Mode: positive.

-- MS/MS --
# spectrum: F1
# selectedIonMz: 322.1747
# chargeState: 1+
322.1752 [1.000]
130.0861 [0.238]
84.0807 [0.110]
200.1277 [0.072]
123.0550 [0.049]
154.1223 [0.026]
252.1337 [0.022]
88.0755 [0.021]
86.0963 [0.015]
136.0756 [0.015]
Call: Ranked ion formulas (unconfirmed): C16H24N3O4+ (100% of fragment height). Low-mass fragments fit 154.1223 C9H16NO+, 136.0756 C8H10NO+, 130.0861 C6H12NO2+, 123.0550 C6H7N2O+, 88.0755 C4H10NO+, 86.0963 C5H12N+, 84.0807 C5H10N+. Often a marker: 84.0807 (lysine or pipecolate immonium); isomers are possible. Elutes at 7.2 min.

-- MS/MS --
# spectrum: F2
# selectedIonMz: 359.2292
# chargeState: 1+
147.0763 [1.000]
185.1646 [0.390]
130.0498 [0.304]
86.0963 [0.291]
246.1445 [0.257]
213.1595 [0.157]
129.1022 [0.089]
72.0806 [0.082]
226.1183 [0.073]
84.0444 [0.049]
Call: C16H31N4O5+; most likely C16H30N4O5 as [M+H]+. No structure assigned. Class: Polypeptides. Elutes at 7.3 min.
Fragment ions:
  246.1445 = C10H20N3O4+
  226.1183 = C10H16N3O3+
  213.1595 = C11H21N2O2+
  185.1646 = C10H21N2O+
  147.0763 = C5H11N2O3+
  130.0498 = C5H8NO3+
  129.1022 = C6H13N2O+
  86.0963 = C5H12N+
  84.0444 = C4H6NO+
  72.0806 = C4H10N+
Chance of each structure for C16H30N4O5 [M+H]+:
  21% Val-Leu-Gln, CC(C)CC(NC(=O)C(N)C(C)C)C(=O)NC(CCC(N)=O)C(=O)O
  12% Val-Ile-Gln, CCC(C)C(NC(=O)C(N)C(C)C)C(=O)NC(CCC(N)=O)C(=O)O
  67% not listed

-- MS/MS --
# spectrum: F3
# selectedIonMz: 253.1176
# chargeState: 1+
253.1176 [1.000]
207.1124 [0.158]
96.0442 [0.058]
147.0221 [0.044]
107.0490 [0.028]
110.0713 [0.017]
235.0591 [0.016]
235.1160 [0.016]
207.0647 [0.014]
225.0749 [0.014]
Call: C12H17N2O4+; most likely C12H16N2O4 as [M+H]+. No structure assigned. Elutes at 7.7 min.
Fragment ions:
  253.1176 = C12H17N2O4+ (precursor)
  207.1124 = C11H15N2O2+
  207.0647 = C11H11O4+
  107.0490 = C7H7O+
  96.0442 = C5H6NO+

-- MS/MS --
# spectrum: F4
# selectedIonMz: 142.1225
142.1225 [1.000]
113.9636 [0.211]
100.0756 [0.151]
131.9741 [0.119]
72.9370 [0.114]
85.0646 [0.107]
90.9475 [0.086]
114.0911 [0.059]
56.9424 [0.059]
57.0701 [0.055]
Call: Ion formula C8H16NO+; adduct and structure open. This ion alone may not settle the call. Elutes at 7.6 min.

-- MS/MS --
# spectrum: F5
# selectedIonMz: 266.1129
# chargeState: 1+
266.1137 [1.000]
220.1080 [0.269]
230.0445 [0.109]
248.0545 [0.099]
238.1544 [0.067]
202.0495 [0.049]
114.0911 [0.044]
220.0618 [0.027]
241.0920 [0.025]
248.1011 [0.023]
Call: Best ion formula, uncertain: C12H16N3O4+. Class: Carboxylic acids and derivatives. Elutes at 7.6 min.
Fragment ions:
  266.1137 = C12H16N3O4+ (precursor)
  220.1080 = C11H14N3O2+
  202.0495 = C11H8NO3+
  114.0911 = C6H12NO+

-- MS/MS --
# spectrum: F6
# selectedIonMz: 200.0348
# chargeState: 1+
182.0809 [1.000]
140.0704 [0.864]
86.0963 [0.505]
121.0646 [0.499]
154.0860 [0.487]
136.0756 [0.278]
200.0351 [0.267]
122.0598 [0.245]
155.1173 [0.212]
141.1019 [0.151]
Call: Low-mass fragments fit 122.0598 C7H8NO+, 121.0646 C8H9O+. Elutes at 7.5 min.

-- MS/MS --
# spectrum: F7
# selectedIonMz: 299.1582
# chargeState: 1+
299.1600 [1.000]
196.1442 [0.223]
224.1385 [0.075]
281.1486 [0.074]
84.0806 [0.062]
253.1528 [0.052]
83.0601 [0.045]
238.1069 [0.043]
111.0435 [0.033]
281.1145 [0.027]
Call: Precursor loses H2O to 281.1486, CH2O2 to 253.1528. Low-mass fragments fit 111.0435 C6H7O2+, 84.0806 C5H10N+, 83.0601 C4H7N2+. Often a marker: 84.0806 (lysine or pipecolate immonium); isomers are possible. Elutes at 7.4 min.

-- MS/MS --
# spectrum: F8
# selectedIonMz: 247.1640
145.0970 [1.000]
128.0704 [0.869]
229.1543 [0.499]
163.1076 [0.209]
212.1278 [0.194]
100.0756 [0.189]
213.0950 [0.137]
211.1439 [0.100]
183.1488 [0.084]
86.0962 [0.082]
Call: C11H23N2O4+; most likely C11H22N2O4 as [M+H]+. No structure assigned. Elutes at 7.4 min.
Fragment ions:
  229.1543 = C11H21N2O3+
  212.1278 = C11H18NO3+
  211.1439 = C11H19N2O2+
  183.1488 = C10H19N2O+
  163.1076 = C6H15N2O3+
  145.0970 = C6H13N2O2+
  128.0704 = C6H10NO2+
  100.0756 = C5H10NO+
  86.0962 = C5H12N+

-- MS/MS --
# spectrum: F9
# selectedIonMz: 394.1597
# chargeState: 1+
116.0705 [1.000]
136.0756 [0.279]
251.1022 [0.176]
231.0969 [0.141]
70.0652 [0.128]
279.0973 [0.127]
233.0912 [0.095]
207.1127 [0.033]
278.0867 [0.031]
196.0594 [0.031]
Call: Tentatively Tyr-Asp-Pro, NC(Cc1ccc(O)cc1)C(=O)NC(CC(=O)O)C(=O)N1CCCC1C(=O)O or a related isomer (C18H23N3O7, [M+H]+). Class: Carboxylic acids and derivatives. Elutes at 7.6 min.
Fragment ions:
  279.0973 = C13H15N2O5+
  251.1022 = C12H15N2O4+
  233.0912 = C12H13N2O3+
  231.0969 = C9H15N2O5+
  136.0756 = C8H10NO+
  116.0705 = C5H10NO2+
  70.0652 = C4H8N+
Chance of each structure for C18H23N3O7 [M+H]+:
  68% Tyr-Asp-Pro, NC(Cc1ccc(O)cc1)C(=O)NC(CC(=O)O)C(=O)N1CCCC1C(=O)O
  32% not listed

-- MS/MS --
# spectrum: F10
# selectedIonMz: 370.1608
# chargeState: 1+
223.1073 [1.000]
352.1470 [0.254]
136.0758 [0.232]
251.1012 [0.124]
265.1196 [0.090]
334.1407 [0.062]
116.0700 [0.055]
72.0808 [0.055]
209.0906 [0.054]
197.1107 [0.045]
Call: Tentatively Ser-Tyr-Thr, CC(O)C(NC(=O)C(Cc1ccc(O)cc1)NC(=O)C(N)CO)C(=O)O or a related isomer (C16H23N3O7, [M+H]+). Class: Polypeptides. Elutes at 7.2 min.
Fragment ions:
  251.1012 = C12H15N2O4+
  223.1073 = C11H15N2O3+
  136.0758 = C8H10NO+
  116.0700 = C5H10NO2+
  72.0808 = C4H10N+
Chance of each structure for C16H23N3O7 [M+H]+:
  30% Ser-Tyr-Thr, CC(O)C(NC(=O)C(Cc1ccc(O)cc1)NC(=O)C(N)CO)C(=O)O
  70% not listed

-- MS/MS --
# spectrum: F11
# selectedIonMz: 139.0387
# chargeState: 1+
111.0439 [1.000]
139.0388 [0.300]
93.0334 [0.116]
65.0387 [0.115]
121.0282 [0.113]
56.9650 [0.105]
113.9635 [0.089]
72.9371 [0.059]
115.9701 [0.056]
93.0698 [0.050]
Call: C7H7O3+; most likely C7H6O3 as [M+H]+. No structure assigned. Elutes at 7.7 min.
Fragment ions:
  139.0388 = C7H7O3+ (precursor)
  121.0282 = C7H5O2+
  111.0439 = C6H7O2+
  93.0334 = C6H5O+
  65.0387 = C5H5+
Chance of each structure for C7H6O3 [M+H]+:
  19% 3,4-Dihydroxybenzaldehyde, O=Cc1ccc(O)c(O)c1
  11% 2,5-Dihydroxybenzaldehyde, O=Cc1cc(O)ccc1O
  10% 2,3-Dihydroxybenzaldehyde, O=Cc1cccc(O)c1O
  4% 3,5-Dihydroxybenzaldehyde, O=Cc1cc(O)cc(O)c1
  56% not listed

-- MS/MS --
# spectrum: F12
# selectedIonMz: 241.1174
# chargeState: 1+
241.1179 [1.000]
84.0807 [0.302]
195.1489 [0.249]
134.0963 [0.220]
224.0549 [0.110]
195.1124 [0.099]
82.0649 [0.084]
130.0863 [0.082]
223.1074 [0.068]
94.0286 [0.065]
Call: C11H17N2O4+; most likely C11H16N2O4 as [M+H]+. No structure assigned. Elutes at 7.6 min.
Fragment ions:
  241.1179 = C11H17N2O4+ (precursor)
  223.1074 = C11H15N2O3+
  195.1124 = C10H15N2O2+
  134.0963 = C9H12N+
  130.0863 = C6H12NO2+
  94.0286 = C5H4NO+
  84.0807 = C5H10N+
  82.0649 = C5H8N+

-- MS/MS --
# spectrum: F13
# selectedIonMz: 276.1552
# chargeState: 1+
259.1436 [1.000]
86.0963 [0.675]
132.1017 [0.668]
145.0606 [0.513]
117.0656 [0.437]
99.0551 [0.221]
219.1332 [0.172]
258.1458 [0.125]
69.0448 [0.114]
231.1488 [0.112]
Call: C11H22N3O5+; most likely C11H21N3O5 as [M+H]+. No structure assigned. Class: Carboxylic acids and derivatives. Elutes at 7.7 min.
Fragment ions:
  219.1332 = C9H19N2O4+
  145.0606 = C5H9N2O3+
  132.1017 = C6H14NO2+
  117.0656 = C4H9N2O2+
  99.0551 = C4H7N2O+
  86.0963 = C5H12N+
  69.0448 = C3H5N2+
Chance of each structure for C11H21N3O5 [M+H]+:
  41% Gly-Ser-Leu, CC(C)CC(NC(=O)C(CO)NC(=O)CN)C(=O)O
  6% Gly-Ser-Ile, CCC(C)C(NC(=O)C(CO)NC(=O)CN)C(=O)O
  53% not listed

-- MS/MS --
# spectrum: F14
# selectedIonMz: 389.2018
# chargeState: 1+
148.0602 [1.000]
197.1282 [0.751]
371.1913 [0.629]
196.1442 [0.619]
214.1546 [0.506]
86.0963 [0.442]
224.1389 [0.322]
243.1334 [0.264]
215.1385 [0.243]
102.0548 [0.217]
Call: Tentatively Gln-Leu-Glu, CC(C)CC(NC(=O)C(N)CCC(N)=O)C(=O)NC(CCC(=O)O)C(=O)O or a related isomer (C16H28N4O7, [M+H]+). Elutes at 7.3 min.
Fragment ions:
  371.1913 = C16H27N4O6+
  243.1334 = C11H19N2O4+
  224.1389 = C11H18N3O2+
  215.1385 = C10H19N2O3+
  214.1546 = C10H20N3O2+
  197.1282 = C10H17N2O2+
  196.1442 = C10H18N3O+
  148.0602 = C5H10NO4+
  102.0548 = C4H8NO2+
  86.0963 = C5H12N+
Chance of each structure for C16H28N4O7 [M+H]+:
  41% Gln-Leu-Glu, CC(C)CC(NC(=O)C(N)CCC(N)=O)C(=O)NC(CCC(=O)O)C(=O)O
  4% Gln-Ile-Glu, CCC(C)C(NC(=O)C(N)CCC(N)=O)C(=O)NC(CCC(=O)O)C(=O)O
  55% not listed

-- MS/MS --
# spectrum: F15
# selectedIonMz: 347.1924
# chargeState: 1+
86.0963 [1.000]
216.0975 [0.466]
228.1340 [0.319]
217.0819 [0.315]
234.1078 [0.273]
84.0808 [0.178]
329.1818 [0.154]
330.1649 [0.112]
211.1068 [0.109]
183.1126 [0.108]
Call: Tentatively Ile-Asn-Thr, CCC(C)C(N)C(=O)NC(CC(N)=O)C(=O)NC(C(=O)O)C(C)O or a related isomer (C14H26N4O6, [M+H]+). Class: Polypeptides. Elutes at 7.3 min.
Fragment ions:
  330.1649 = C14H24N3O6+
  329.1818 = C14H25N4O5+
  234.1078 = C8H16N3O5+
  228.1340 = C10H18N3O3+
  217.0819 = C8H13N2O5+
  216.0975 = C8H14N3O4+
  211.1068 = C10H15N2O3+
  183.1126 = C9H15N2O2+
  86.0963 = C5H12N+
  84.0808 = C5H10N+
Chance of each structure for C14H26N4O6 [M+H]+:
  42% Ile-Asn-Thr, CCC(C)C(N)C(=O)NC(CC(N)=O)C(=O)NC(C(=O)O)C(C)O
  7% Leu-Asn-Thr, CC(C)CC(N)C(=O)NC(CC(N)=O)C(=O)NC(C(=O)O)C(C)O
  51% not listed

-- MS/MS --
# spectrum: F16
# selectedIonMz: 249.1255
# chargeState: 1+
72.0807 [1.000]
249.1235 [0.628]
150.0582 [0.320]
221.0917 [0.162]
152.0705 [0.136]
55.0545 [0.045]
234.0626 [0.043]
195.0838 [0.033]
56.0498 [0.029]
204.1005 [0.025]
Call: Best ion formula, uncertain: C13H17N2O3+. Elutes at 7.6 min.
Fragment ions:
  249.1235 = C13H17N2O3+ (precursor)
  221.0917 = C11H13N2O3+
  152.0705 = C8H10NO2+
  72.0807 = C4H10N+
  55.0545 = C4H7+

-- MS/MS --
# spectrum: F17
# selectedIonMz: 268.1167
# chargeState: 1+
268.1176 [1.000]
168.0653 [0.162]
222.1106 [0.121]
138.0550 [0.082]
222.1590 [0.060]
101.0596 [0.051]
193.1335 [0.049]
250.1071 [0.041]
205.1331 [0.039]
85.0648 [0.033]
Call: Best ion formula, uncertain: C13H18NO5+. This scan alone may not settle the call. Elutes at 7.6 min.
Fragment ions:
  268.1176 = C13H18NO5+ (precursor)
  250.1071 = C13H16NO4+
  168.0653 = C8H10NO3+
  138.0550 = C7H8NO2+
  101.0596 = C5H9O2+
  85.0648 = C5H9O+

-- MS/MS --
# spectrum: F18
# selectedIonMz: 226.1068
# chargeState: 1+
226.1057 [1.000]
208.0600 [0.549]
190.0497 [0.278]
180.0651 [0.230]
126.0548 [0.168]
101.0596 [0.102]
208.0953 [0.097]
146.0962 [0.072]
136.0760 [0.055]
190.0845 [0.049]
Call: C11H16NO4+; most likely C11H15NO4 as [M+H]+. No structure assigned. Elutes at 7.3 min.

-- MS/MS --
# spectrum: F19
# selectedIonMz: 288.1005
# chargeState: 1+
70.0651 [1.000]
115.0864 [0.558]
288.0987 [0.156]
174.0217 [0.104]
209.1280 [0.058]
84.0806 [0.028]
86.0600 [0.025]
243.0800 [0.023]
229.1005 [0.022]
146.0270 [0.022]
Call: C11H18N3O4S+; most likely C11H17N3O4S as [M+H]+. No structure assigned. Class: Carboxylic acids and derivatives. Elutes at 7.2 min.
Fragment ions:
  288.0987 = C11H18N3O4S+ (precursor)
  209.1280 = C11H17N2O2+
  174.0217 = C6H8NO3S+
  115.0864 = C5H11N2O+
  70.0651 = C4H8N+

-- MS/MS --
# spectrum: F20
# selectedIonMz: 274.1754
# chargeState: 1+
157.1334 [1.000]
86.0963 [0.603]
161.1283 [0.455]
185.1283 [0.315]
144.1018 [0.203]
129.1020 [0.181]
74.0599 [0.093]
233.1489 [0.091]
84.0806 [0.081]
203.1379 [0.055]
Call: C12H24N3O4+; most likely C12H23N3O4 as [M+H]+. No structure assigned. Class: Polypeptides. Elutes at 7.6 min.
Fragment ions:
  233.1489 = C10H21N2O4+
  203.1379 = C9H19N2O3+
  185.1283 = C9H17N2O2+
  161.1283 = C7H17N2O2+
  157.1334 = C8H17N2O+
  144.1018 = C7H14NO2+
  129.1020 = C6H13N2O+
  86.0963 = C5H12N+
  84.0806 = C5H10N+
  74.0599 = C3H8NO+
Chance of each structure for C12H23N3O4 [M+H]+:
  13% Ile-Ala-Ala, CCC(C)C(N)C(=O)NC(C)C(=O)NC(C)C(=O)O
  7% Leu-Ala-Ala, CC(C)CC(N)C(=O)NC(C)C(=O)NC(C)C(=O)O
  5% Ala-Ile-Ala, CCC(C)C(NC(=O)C(C)N)C(=O)NC(C)C(=O)O
  3% Ala-Leu-Ala, CC(C)CC(NC(=O)C(C)N)C(=O)NC(C)C(=O)O
  72% not listed

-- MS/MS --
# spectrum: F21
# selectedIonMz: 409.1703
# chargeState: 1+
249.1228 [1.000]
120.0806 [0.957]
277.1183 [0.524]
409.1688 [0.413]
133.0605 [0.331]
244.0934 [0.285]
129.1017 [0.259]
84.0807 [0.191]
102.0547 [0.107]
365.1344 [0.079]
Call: Best ion formula, uncertain: C18H25N4O7+. Elutes at 7.2 min.
Fragment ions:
  409.1688 = C18H25N4O7+ (precursor)
  365.1344 = C17H21N2O7+
  277.1183 = C14H17N2O4+
  249.1228 = C13H17N2O3+
  244.0934 = C11H16O6+•
  133.0605 = C4H9N2O3+
  129.1017 = C6H13N2O+
  120.0806 = C8H10N+
  102.0547 = C4H8NO2+
  84.0807 = C5H10N+
Chance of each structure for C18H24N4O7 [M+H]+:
  26% Phe-Glu-Asn, NC(=O)CC(NC(=O)C(CCC(=O)O)NC(=O)C(N)Cc1ccccc1)C(=O)O
  15% Glu-Phe-Asn, NC(=O)CC(NC(=O)C(Cc1ccccc1)NC(=O)C(N)CCC(=O)O)C(=O)O
  59% not listed

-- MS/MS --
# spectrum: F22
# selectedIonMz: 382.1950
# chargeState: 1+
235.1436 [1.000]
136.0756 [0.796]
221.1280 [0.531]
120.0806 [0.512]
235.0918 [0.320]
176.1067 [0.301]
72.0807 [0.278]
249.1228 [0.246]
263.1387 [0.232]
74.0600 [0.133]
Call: C18H28N3O6+; most likely C18H27N3O6 as [M+H]+. No structure assigned. Elutes at 7.7 min.
Fragment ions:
  263.1387 = C14H19N2O3+
  249.1228 = C13H17N2O3+
  235.1436 = C13H19N2O2+
  235.0918 = C8H15N2O6+
  221.1280 = C12H17N2O2+
  176.1067 = C11H14NO+
  136.0756 = C8H10NO+
  120.0806 = C8H10N+
  74.0600 = C3H8NO+
  72.0807 = C4H10N+
Chance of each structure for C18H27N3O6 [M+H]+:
  30% Val-Tyr-Thr, CC(C)C(N)C(=O)NC(Cc1ccc(O)cc1)C(=O)NC(C(=O)O)C(C)O
  70% not listed

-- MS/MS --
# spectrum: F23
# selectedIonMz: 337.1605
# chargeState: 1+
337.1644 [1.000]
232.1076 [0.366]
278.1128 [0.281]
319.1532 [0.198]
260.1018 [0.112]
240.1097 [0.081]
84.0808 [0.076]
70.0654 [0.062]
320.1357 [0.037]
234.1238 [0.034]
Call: Low-mass fragments fit 84.0808 C5H10N+, 70.0654 C4H8N+. Often a marker: 84.0808 (lysine or pipecolate immonium), 70.0654 (proline immonium); isomers are possible. Elutes at 7.6 min.

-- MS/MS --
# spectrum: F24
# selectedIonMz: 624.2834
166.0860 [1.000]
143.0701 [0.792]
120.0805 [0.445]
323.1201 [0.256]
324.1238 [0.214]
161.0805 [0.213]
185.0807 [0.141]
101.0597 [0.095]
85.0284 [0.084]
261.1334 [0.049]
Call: Low-mass fragments fit 161.0805 C7H13O4+, 143.0701 C7H11O3+, 120.0805 C8H10N+, 101.0597 C5H9O2+, 85.0284 C4H5O2+. Often a marker: 120.0805 (phenylalanine immonium); isomers are possible. Elutes at 7.4 min.

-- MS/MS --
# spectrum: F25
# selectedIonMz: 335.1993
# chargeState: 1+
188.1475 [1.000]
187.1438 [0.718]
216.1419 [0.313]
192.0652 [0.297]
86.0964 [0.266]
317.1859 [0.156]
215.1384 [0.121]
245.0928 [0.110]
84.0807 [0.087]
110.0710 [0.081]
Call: Low-mass fragments fit 110.0710 C5H8N3+, 86.0964 C5H12N+, 84.0807 C5H10N+. Often a marker: 86.0964 (leucine or isoleucine immonium); isomers are possible. Elutes at 7.5 min.

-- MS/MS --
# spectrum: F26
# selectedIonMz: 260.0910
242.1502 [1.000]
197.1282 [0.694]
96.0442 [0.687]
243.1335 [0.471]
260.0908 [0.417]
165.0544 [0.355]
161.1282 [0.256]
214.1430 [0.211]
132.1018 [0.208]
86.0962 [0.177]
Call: Best ion formula, uncertain: C14H14NO4+. This spectrum alone may not be enough to confirm it. Some main peaks are unassigned, so the spectrum may be mixed. Elutes at 7.5 min.

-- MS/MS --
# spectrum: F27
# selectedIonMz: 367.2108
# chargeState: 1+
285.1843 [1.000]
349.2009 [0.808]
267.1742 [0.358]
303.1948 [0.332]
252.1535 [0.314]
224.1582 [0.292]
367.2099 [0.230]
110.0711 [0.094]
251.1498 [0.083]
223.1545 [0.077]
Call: C20H31O6+; most likely C20H30O6 as [M+H]+. No structure assigned. Class: Prenol lipids. Elutes at 7.7 min.
Fragment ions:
  367.2099 = C20H31O6+ (precursor)
  349.2009 = C20H29O5+
  303.1948 = C19H27O3+
  285.1843 = C19H25O2+
  267.1742 = C19H23O+
  223.1545 = C10H23O5+
Chance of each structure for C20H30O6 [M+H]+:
  18% CC1(C(=O)O)CCCC2(C)C1CCC13CC(CCC12O)C(O)(CO)C3=O
  10% C=C1C(=O)OC2(C)CCC1CC(O)C1(C)CCC(O1)C(C)(O)CCC2=O
  7% CC1(C(=O)O)CCCC2(C)C1CCC13CC(CC(O)C12)C(O)(CO)C3=O
  65% not listed

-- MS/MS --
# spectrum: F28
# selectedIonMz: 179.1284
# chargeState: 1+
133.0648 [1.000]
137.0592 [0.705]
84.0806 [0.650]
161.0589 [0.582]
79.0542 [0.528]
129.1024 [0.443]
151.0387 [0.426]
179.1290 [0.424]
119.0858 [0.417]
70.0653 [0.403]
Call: Low-mass fragments fit 84.0806 C5H10N+, 70.0653 C4H8N+. Often a marker: 84.0806 (lysine or pipecolate immonium), 70.0653 (proline immonium); isomers are possible. Elutes at 7.7 min.

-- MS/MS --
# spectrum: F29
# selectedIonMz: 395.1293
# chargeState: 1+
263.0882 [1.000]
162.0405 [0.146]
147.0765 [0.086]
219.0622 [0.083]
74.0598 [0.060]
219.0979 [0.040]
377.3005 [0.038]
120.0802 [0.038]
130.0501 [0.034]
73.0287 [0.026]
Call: Precursor loses C5H8O4 to 263.0882. Low-mass fragments fit 162.0405 C6H4N5O+, 147.0765 C5H11N2O3+, 74.0598 C3H8NO+. Elutes at 7.3 min.

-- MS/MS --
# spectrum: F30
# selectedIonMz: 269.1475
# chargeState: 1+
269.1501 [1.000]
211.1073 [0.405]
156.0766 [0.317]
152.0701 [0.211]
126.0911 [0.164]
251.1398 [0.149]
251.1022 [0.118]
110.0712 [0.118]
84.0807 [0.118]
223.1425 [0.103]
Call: Precursor loses CH2O2 to 223.1425. Low-mass fragments fit 152.0701 C8H10NO2+, 126.0911 C7H12NO+, 110.0712 C5H8N3+, 84.0807 C5H10N+. Often a marker: 110.0712 (histidine immonium), 84.0807 (lysine or pipecolate immonium); isomers are possible. Elutes at 7.3 min.

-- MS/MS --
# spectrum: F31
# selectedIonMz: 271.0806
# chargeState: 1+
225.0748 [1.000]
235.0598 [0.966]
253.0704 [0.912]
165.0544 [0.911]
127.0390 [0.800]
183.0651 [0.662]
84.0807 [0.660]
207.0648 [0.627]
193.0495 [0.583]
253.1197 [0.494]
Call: Precursor loses H2O to 253.0704, 2 H2O to 235.0598, CH2O2 to 225.0748, CH2O2 + H2O to 207.0648. Low-mass fragments fit 127.0390 C6H7O3+, 84.0807 C5H10N+. Often a marker: 84.0807 (lysine or pipecolate immonium); isomers are possible. Elutes at 7.7 min.

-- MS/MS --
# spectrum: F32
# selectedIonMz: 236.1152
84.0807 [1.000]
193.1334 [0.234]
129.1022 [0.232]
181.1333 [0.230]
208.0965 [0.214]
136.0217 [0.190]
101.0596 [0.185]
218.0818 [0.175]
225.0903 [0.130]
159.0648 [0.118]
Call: Low-mass fragments fit 129.1022 C6H13N2O+, 101.0596 C5H9O2+, 84.0807 C5H10N+. Often a marker: 84.0807 (lysine or pipecolate immonium); isomers are possible. Elutes at 7.7 min.

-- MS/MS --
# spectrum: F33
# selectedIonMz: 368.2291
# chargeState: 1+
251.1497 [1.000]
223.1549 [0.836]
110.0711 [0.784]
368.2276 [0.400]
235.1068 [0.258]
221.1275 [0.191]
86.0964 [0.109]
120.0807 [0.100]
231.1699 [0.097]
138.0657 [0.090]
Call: Tentatively CC(C)CC(NC(=O)C(N)Cc1cnc[nH]1)C(=O)NC(C(=O)O)C(C)C or a related isomer (C17H29N5O4, [M+H]+). Elutes at 7.8 min.
Fragment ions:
  368.2276 = C17H30N5O4+ (precursor)
  251.1497 = C12H19N4O2+
  235.1068 = C12H15N2O3+
  231.1699 = C11H23N2O3+
  223.1549 = C11H19N4O+
  221.1275 = C12H17N2O2+
  138.0657 = C6H8N3O+
  120.0807 = C8H10N+
  110.0711 = C5H8N3+
  86.0964 = C5H12N+

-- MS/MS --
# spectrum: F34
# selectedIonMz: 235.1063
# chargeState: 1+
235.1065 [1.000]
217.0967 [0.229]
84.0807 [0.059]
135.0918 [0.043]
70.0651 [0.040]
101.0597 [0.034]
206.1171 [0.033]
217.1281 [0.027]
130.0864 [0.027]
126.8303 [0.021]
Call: Best ion formula, uncertain: C12H15N2O3+. This scan alone may not settle the call. Elutes at 7.5 min.
Fragment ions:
  235.1065 = C12H15N2O3+ (precursor)
  217.0967 = C12H13N2O2+
  135.0918 = C8H11N2+
  130.0864 = C6H12NO2+
  101.0597 = C5H9O2+
  84.0807 = C5H10N+
  70.0651 = C4H8N+

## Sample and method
Source: Homo sapiens
Extract: wet
Treatment: omnivore diet
Method: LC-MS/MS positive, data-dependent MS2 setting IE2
Material: stool
Dataset: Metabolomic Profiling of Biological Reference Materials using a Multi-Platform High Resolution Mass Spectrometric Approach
Keywords: Metabolomics, Biofluid
